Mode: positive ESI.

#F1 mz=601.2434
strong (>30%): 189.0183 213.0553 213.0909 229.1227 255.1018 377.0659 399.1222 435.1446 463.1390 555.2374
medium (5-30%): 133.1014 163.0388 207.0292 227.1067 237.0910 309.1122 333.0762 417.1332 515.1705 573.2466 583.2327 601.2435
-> Ion formula probably C35H37O9+. Retention time: 3.2 min.
Peak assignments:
- 133.1014 = C10H13+
- 163.0388 = C9H7O3+
- 207.0292 = C10H7O5+
- 213.0553 = C13H9O3+
- 213.0909 = C14H13O2+
- 227.1067 = C15H15O2+
- 229.1227 = C15H17O2+
- 237.0910 = C16H13O2+
- 255.1018 = C16H15O3+
- 309.1122 = C19H17O4+
- 333.0762 = C20H13O5+
- 377.0659 = C21H13O7+
- 399.1222 = C25H19O5+
- 417.1332 = C25H21O6+
- 435.1446 = C25H23O7+
- 463.1390 = C26H23O8+
- 515.1705 = C30H27O8+ (loss of C5H10O)
- 555.2374 = C34H35O7+ (loss of CH2O2)
- 573.2466 = C34H37O8+ (loss of CO)
- 583.2327 = C35H35O8+ (loss of H2O)
- 601.2435 = C35H37O9+ precursor

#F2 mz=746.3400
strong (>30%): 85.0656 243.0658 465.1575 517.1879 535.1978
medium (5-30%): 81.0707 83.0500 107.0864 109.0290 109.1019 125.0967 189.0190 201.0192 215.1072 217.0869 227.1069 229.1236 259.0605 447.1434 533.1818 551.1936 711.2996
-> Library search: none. No confident formula. Small ions: 125.0967 C8H13O+, 109.1019 C8H13+, 109.0290 C6H5O2+, 107.0864 C8H11+, 85.0656 C5H9O+, 83.0500 C5H7O+, 81.0707 C6H9+. Retention time: 3.2 min.

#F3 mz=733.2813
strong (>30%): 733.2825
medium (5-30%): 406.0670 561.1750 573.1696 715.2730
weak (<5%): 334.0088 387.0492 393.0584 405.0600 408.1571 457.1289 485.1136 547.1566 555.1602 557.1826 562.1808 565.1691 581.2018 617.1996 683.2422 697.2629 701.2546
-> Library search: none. No confident formula. Neutral losses: H2O to 715.2730, CH4O to 701.2546, 2 H2O to 697.2629. Retention time: 3.2 min.

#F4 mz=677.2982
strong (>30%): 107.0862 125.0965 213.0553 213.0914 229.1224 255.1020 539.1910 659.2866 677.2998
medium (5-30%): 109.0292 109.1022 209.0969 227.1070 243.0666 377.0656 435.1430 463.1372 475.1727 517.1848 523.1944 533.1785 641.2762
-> Ion formula probably C38H45O11+. Retention time: 3.2 min.
Peak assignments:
- 107.0862 = C8H11+
- 109.0292 = C6H5O2+
- 109.1022 = C8H13+
- 125.0965 = C8H13O+
- 209.0969 = C15H13O+
- 213.0553 = C13H9O3+
- 213.0914 = C14H13O2+
- 227.1070 = C15H15O2+
- 229.1224 = C15H17O2+
- 243.0666 = C14H11O4+
- 255.1020 = C16H15O3+
- 377.0656 = C21H13O7+
- 435.1430 = C25H23O7+
- 517.1848 = C30H29O8+
- 539.1910 = C29H31O10+
- 641.2762 = C38H41O9+ (loss of 2 H2O)
- 659.2866 = C38H43O10+ (loss of H2O)
- 677.2998 = C38H45O11+ precursor

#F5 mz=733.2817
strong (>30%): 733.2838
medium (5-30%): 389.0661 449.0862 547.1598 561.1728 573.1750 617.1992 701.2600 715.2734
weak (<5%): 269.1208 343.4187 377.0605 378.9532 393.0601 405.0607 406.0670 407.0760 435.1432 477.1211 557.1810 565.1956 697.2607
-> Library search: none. Ranked ion formulas (unconfirmed): C35H45N2O15+ (89% of fragment height); C38H46NaO13+ (97% of fragment height). Neutral losses: H2O to 715.2734, 2 H2O to 697.2607. Retention time: 3.2 min.

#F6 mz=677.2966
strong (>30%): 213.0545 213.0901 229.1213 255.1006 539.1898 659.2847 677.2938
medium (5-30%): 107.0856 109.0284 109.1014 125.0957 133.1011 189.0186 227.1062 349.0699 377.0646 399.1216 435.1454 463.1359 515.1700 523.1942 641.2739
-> Ion C38H45O11+, likely [M+H]+ of C38H44O11; structure open. Retention time: 3.2 min.
Peak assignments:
- 107.0856 = C8H11+
- 109.0284 = C6H5O2+
- 109.1014 = C8H13+
- 125.0957 = C8H13O+
- 133.1011 = C10H13+
- 213.0545 = C13H9O3+
- 227.1062 = C15H15O2+
- 349.0699 = C20H13O6+
- 377.0646 = C21H13O7+
- 399.1216 = C25H19O5+
- 435.1454 = C25H23O7+
- 515.1700 = C30H27O8+
- 539.1898 = C29H31O10+
- 641.2739 = C38H41O9+ (loss of 2 H2O)
- 659.2847 = C38H43O10+ (loss of H2O)
- 677.2938 = C38H45O11+ precursor

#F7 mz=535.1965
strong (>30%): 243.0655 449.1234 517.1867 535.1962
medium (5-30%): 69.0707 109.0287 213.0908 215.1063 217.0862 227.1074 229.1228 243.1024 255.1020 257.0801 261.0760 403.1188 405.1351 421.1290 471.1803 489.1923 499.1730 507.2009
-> Ion C30H31O9+, likely [M+H]+ of C30H30O9; structure open. Retention time: 3.2 min.
Peak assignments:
- 69.0707 = C5H9+
- 109.0287 = C6H5O2+
- 213.0908 = C14H13O2+
- 215.1063 = C14H15O2+
- 217.0862 = C13H13O3+
- 227.1074 = C15H15O2+
- 229.1228 = C15H17O2+
- 243.0655 = C14H11O4+
- 243.1024 = C15H15O3+
- 255.1020 = C16H15O3+
- 257.0801 = C15H13O4+
- 261.0760 = C14H13O5+
- 403.1188 = C24H19O6+
- 405.1351 = C24H21O6+
- 421.1290 = C24H21O7+
- 449.1234 = C25H21O8+ (loss of C5H10O)
- 471.1803 = C29H27O6+ (loss of CH2O2 + H2O)
- 489.1923 = C29H29O7+ (loss of CH2O2)
- 507.2009 = C29H31O8+ (loss of CO)
- 517.1867 = C30H29O8+ (loss of H2O)
- 535.1962 = C30H31O9+ precursor

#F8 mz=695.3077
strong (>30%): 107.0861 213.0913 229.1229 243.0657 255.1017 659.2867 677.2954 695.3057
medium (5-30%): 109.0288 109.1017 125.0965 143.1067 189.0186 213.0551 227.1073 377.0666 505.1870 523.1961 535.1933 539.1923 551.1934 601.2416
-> Ion formula probably C38H47O12+. Another ion of the same compound would help confirm this. Retention time: 3.2 min.
Peak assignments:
- 107.0861 = C8H11+
- 109.0288 = C6H5O2+
- 109.1017 = C8H13+
- 125.0965 = C8H13O+
- 143.1067 = C8H15O2+
- 213.0551 = C13H9O3+
- 213.0913 = C14H13O2+
- 227.1073 = C15H15O2+
- 229.1229 = C15H17O2+
- 243.0657 = C14H11O4+
- 255.1017 = C16H15O3+
- 377.0666 = C21H13O7+
- 505.1870 = C29H29O8+
- 523.1961 = C29H31O9+
- 539.1923 = C29H31O10+
- 551.1934 = C30H31O10+
- 601.2416 = C35H37O9+ (loss of C3H10O3)
- 659.2867 = C38H43O10+ (loss of 2 H2O)
- 677.2954 = C38H45O11+ (loss of H2O)
- 695.3057 = C38H47O12+ precursor

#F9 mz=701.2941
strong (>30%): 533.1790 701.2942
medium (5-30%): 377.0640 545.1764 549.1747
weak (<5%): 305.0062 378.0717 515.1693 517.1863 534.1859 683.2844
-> Ion C38H46NaO11+, likely [M+Na]+ of C38H46O11; structure open. Class: Benzopyrans. Another ion of the same compound would help confirm this. Retention time: 3.2 min.
Peak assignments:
- 377.0640 = C19H14NaO7+
- 378.0717 = C19H15NaO7+•
- 683.2844 = C38H44NaO10+ (loss of H2O)
- 701.2942 = C38H46NaO11+ precursor

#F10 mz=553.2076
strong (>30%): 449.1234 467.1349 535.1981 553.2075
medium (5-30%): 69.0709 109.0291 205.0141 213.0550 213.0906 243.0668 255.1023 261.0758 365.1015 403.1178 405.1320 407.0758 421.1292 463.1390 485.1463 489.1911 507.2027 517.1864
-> Ion C30H33O10+, likely [M+H]+ of C30H32O10; structure open. Retention time: 3.2 min.
Peak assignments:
- 69.0709 = C5H9+
- 109.0291 = C6H5O2+
- 213.0550 = C13H9O3+
- 213.0906 = C14H13O2+
- 243.0668 = C14H11O4+
- 255.1023 = C16H15O3+
- 261.0758 = C14H13O5+
- 365.1015 = C21H17O6+
- 403.1178 = C24H19O6+
- 405.1320 = C24H21O6+
- 407.0758 = C22H15O8+
- 421.1292 = C24H21O7+
- 449.1234 = C25H21O8+
- 463.1390 = C26H23O8+ (loss of C4H10O2)
- 467.1349 = C25H23O9+ (loss of C5H10O)
- 485.1463 = C25H25O10+ (loss of C5H8)
- 489.1911 = C29H29O7+ (loss of CH2O2 + H2O)
- 507.2027 = C29H31O8+ (loss of CH2O2)
- 517.1864 = C30H29O8+ (loss of 2 H2O)
- 535.1981 = C30H31O9+ (loss of H2O)
- 553.2075 = C30H33O10+ precursor

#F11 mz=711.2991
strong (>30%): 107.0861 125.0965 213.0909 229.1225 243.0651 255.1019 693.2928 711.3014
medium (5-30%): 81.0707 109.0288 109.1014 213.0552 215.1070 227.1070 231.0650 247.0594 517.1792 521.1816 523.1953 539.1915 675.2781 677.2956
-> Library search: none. Ranked ion formulas (unconfirmed): C31H52O16P+ (100% of fragment height); C38H47O13+ (95% of fragment height). Neutral losses: H2O to 693.2928, 2 H2O to 675.2781. Small ions: 125.0965 C8H13O+, 109.1014 C8H13+, 109.0288 C6H5O2+, 107.0861 C8H11+, 81.0707 C6H9+. Retention time: 3.2 min.

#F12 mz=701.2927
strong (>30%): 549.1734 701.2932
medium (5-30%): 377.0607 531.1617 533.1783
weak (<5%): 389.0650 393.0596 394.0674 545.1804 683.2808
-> Ion C38H46NaO11+, likely [M+Na]+ of C38H46O11; structure open. Class: Benzopyrans. Another ion of the same compound would help confirm this. Retention time: 3.2 min.
Peak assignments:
- 531.1617 = C28H28NaO9+
- 533.1783 = C28H30NaO9+
- 549.1734 = C28H30NaO10+
- 683.2808 = C38H44NaO10+ (loss of H2O)
- 701.2932 = C38H46NaO11+ precursor

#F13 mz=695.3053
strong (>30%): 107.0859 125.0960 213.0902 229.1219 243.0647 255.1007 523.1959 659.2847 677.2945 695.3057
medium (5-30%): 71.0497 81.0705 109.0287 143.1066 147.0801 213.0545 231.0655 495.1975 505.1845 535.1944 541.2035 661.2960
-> Ion formula probably C38H47O12+. Another ion of the same compound would help confirm this. Retention time: 3.2 min.
Peak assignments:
- 71.0497 = C4H7O+
- 81.0705 = C6H9+
- 107.0859 = C8H11+
- 109.0287 = C6H5O2+
- 125.0960 = C8H13O+
- 143.1066 = C8H15O2+
- 147.0801 = C10H11O+
- 213.0545 = C13H9O3+
- 229.1219 = C15H17O2+
- 231.0655 = C13H11O4+
- 243.0647 = C14H11O4+
- 505.1845 = C29H29O8+
- 523.1959 = C29H31O9+
- 659.2847 = C38H43O10+ (loss of 2 H2O)
- 677.2945 = C38H45O11+ (loss of H2O)
- 695.3057 = C38H47O12+ precursor

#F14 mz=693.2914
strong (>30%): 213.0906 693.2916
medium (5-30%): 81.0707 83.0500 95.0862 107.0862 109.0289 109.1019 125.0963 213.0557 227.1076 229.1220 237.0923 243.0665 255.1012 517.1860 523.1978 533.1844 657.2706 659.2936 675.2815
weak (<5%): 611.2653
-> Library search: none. Ranked ion formulas (unconfirmed): C38H45O12+ (96% of fragment height). The first would be C38H44O12 as [M+H]+. If C38H45O12+: assigned ions: 675.2815 C38H43O11+, 657.2706 C38H41O10+, 611.2653 C37H39O8+, 533.1844 C30H29O9+, 523.1978 C29H31O9+, 517.1860 C30H29O8+, 255.1012 C16H15O3+, 243.0665 C14H11O4+, 237.0923 C16H13O2+, 229.1220 C15H17O2+, 227.1076 C15H15O2+, 213.0906 C14H13O2+, 213.0557 C13H9O3+, 125.0963 C8H13O+, 109.1019 C8H13+, 109.0289 C6H5O2+, 107.0862 C8H11+, 95.0862 C7H11+, 83.0500 C5H7O+, 81.0707 C6H9+. Neutral losses: H2O to 675.2815, 2 H2O to 657.2706. Retention time: 3.2 min.

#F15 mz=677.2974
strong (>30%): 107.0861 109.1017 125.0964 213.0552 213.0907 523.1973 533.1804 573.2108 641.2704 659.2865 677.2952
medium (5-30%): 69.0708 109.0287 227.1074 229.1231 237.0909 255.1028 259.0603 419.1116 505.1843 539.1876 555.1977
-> Ion formula probably C38H45O11+. Retention time: 3.2 min.
Peak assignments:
- 69.0708 = C5H9+
- 107.0861 = C8H11+
- 109.0287 = C6H5O2+
- 109.1017 = C8H13+
- 125.0964 = C8H13O+
- 213.0552 = C13H9O3+
- 213.0907 = C14H13O2+
- 227.1074 = C15H15O2+
- 229.1231 = C15H17O2+
- 237.0909 = C16H13O2+
- 255.1028 = C16H15O3+
- 259.0603 = C14H11O5+
- 419.1116 = C24H19O7+
- 505.1843 = C29H29O8+
- 523.1973 = C29H31O9+
- 533.1804 = C30H29O9+
- 573.2108 = C33H33O9+
- 659.2865 = C38H43O10+ (loss of H2O)
- 677.2952 = C38H45O11+ precursor

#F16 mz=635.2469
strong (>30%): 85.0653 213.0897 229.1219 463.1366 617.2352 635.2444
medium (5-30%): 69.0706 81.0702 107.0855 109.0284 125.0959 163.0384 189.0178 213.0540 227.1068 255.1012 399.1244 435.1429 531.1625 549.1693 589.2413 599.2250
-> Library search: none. Ranked ion formulas (unconfirmed): C34H36N4NaO7+ (100% of fragment height). Neutral losses: H2O to 617.2352, 2 H2O to 599.2250, CH2O2 to 589.2413. Small ions: 107.0855 C8H11+, 85.0653 C5H9O+, 81.0702 C6H9+, 69.0706 C5H9+. Retention time: 3.2 min.

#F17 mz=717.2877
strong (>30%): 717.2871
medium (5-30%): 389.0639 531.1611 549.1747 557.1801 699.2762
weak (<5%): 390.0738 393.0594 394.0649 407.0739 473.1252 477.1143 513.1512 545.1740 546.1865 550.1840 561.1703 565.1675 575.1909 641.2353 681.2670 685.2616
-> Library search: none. Ranked ion formulas (unconfirmed): C35H45N2O14+ (97% of fragment height). Neutral losses: H2O to 699.2762, CH4O to 685.2616, 2 H2O to 681.2670. Retention time: 3.2 min.

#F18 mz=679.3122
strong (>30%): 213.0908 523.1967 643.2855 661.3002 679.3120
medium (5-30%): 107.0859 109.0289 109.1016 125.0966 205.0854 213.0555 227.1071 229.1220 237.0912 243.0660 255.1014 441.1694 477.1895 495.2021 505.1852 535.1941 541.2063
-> Ion C38H47O11+, likely [M+H]+ of C38H46O11; structure open. Class: Benzopyrans. Retention time: 3.2 min.
Chance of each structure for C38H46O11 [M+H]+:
- CC(=CCC12OC(C)(C)C3CC(C=C4C(=O)c5c(O)c6c(c(CC(O)C(C)(C)O)c5OC431)OC(C)(CC=CC(C)(C)O)C=C6)C2=O)OC=O, p=0.19
- none of these, p=0.81
Peak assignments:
- 107.0859 = C8H11+
- 109.0289 = C6H5O2+
- 109.1016 = C8H13+
- 125.0966 = C8H13O+
- 205.0854 = C12H13O3+
- 213.0555 = C13H9O3+
- 213.0908 = C14H13O2+
- 227.1071 = C15H15O2+
- 229.1220 = C15H17O2+
- 237.0912 = C16H13O2+
- 243.0660 = C14H11O4+
- 255.1014 = C16H15O3+
- 441.1694 = C28H25O5+
- 477.1895 = C28H29O7+
- 495.2021 = C28H31O8+
- 505.1852 = C29H29O8+
- 523.1967 = C29H31O9+
- 541.2063 = C29H33O10+
- 661.3002 = C38H45O10+ (loss of H2O)
- 679.3120 = C38H47O11+ precursor

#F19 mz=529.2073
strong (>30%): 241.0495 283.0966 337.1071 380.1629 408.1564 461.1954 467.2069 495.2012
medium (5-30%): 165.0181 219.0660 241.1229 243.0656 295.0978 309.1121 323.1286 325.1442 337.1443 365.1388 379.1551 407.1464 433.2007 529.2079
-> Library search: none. Ranked ion formulas (unconfirmed): C28H33O10+ (96% of fragment height). If C28H33O10+: peaks explained: 467.2069 C27H31O7+, 433.2007 C27H29O5+, 379.1551 C23H23O5+, 365.1388 C22H21O5+, 337.1443 C21H21O4+, 337.1071 C20H17O5+, 325.1442 C20H21O4+, 323.1286 C20H19O4+, 309.1121 C19H17O4+, 295.0978 C18H15O4+, 283.0966 C17H15O4+, 243.0656 C14H11O4+, 241.1229 C16H17O2+, 241.0495 C14H9O4+, 219.0660 C12H11O4+, 165.0181 C8H5O4+. Retention time: 3.2 min.

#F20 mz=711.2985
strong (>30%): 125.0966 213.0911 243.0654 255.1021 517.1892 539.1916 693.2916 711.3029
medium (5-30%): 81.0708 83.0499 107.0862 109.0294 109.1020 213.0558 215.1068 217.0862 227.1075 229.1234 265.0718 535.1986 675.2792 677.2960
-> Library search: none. Ranked ion formulas (unconfirmed): C38H47O13+ (100% of fragment height); C33H47N2O15+ (100% of fragment height). Neutral losses: H2O to 693.2916, 2 H2O to 675.2792. Small ions: 125.0966 C8H13O+, 109.1020 C8H13+, 109.0294 C6H5O2+, 107.0862 C8H11+, 83.0499 C5H7O+, 81.0708 C6H9+. Retention time: 3.2 min.

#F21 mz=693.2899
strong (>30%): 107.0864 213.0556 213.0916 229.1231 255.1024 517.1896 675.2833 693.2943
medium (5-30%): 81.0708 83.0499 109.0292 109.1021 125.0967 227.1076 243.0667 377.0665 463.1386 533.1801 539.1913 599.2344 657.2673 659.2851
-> Ion formula probably C38H45O12+. Another ion of the same compound would help confirm this. Retention time: 3.2 min.
Peak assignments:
- 81.0708 = C6H9+
- 83.0499 = C5H7O+
- 107.0864 = C8H11+
- 109.0292 = C6H5O2+
- 109.1021 = C8H13+
- 125.0967 = C8H13O+
- 213.0556 = C13H9O3+
- 213.0916 = C14H13O2+
- 227.1076 = C15H15O2+
- 229.1231 = C15H17O2+
- 243.0667 = C14H11O4+
- 255.1024 = C16H15O3+
- 377.0665 = C21H13O7+
- 463.1386 = C26H23O8+
- 517.1896 = C30H29O8+
- 533.1801 = C30H29O9+
- 539.1913 = C29H31O10+
- 657.2673 = C38H41O10+ (loss of 2 H2O)
- 675.2833 = C38H43O11+ (loss of H2O)
- 693.2943 = C38H45O12+ precursor

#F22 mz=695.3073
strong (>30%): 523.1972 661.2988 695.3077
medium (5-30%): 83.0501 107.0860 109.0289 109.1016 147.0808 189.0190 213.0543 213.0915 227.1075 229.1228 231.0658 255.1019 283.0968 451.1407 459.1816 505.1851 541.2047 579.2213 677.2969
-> Ion formula probably C38H47O12+. Another ion of the same compound would help confirm this. Retention time: 3.3 min.
Peak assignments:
- 83.0501 = C5H7O+
- 107.0860 = C8H11+
- 109.0289 = C6H5O2+
- 109.1016 = C8H13+
- 147.0808 = C10H11O+
- 213.0543 = C13H9O3+
- 213.0915 = C14H13O2+
- 227.1075 = C15H15O2+
- 229.1228 = C15H17O2+
- 231.0658 = C13H11O4+
- 255.1019 = C16H15O3+
- 283.0968 = C17H15O4+
- 451.1407 = C25H23O8+
- 459.1816 = C28H27O6+
- 505.1851 = C29H29O8+
- 523.1972 = C29H31O9+
- 579.2213 = C32H35O10+
- 677.2969 = C38H45O11+ (loss of H2O)
- 695.3077 = C38H47O12+ precursor

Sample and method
Organism: Garcinia hanburyi
Instrument: Q Exactive
Extract: ethyl acetate (100%)
Material: leaves
Method: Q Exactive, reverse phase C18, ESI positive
Title: sdiv ecometabolomics toydataset
Accession: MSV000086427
